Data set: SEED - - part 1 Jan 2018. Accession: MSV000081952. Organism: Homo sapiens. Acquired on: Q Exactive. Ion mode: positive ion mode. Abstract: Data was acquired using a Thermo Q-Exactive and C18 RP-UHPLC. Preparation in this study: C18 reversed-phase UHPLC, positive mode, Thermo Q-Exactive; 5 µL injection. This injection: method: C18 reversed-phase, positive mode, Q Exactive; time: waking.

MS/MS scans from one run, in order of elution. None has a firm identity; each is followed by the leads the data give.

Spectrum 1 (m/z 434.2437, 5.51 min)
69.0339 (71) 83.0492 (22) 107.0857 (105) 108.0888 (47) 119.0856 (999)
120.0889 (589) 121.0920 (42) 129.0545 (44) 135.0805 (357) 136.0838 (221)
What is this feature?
Candidate ion formulas, none certain: C26H32N3O3+ (80% of fragment height). If right, neutral C26H31N3O3, [M+H]+. Assuming C26H32N3O3+: main product ions: 135.0805 C9H11O+, 129.0545 C6H9O3+, 119.0856 C9H11+, 107.0857 C8H11+, 69.0339 C4H5O+.

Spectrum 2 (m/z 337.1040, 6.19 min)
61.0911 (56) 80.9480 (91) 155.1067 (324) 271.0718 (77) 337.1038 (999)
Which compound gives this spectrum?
Tentative composition C18H18NaO5+.

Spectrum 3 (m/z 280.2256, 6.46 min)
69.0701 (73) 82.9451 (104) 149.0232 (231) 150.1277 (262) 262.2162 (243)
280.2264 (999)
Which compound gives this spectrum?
Tentative composition C17H30NO2+. A better scan would help confirm this. (p = 0.88).
Fragment ions: 280.2264 precursor | 262.2162 C17H28NO+ (H2O lost) | 150.1277 C10H16N+ | 69.0701 C5H9+

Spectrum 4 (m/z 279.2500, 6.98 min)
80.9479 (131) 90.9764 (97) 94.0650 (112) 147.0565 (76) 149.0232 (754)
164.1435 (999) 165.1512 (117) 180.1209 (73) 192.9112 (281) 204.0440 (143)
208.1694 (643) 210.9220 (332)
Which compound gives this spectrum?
No annotation.

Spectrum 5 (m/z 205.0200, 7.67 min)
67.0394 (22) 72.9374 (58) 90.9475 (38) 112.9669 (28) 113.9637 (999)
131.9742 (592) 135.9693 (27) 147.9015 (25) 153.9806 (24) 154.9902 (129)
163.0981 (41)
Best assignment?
Likely inorganic or metal-containing ion. (p = 0.80)

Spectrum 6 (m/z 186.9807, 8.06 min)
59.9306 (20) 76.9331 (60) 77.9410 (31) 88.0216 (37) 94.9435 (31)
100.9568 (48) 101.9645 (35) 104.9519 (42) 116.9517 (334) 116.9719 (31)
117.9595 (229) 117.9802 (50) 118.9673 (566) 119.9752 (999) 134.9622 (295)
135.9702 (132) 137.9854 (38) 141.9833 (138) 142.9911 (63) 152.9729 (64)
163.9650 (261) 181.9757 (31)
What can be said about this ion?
Likely inorganic or metal-containing ion. (p = 0.80)
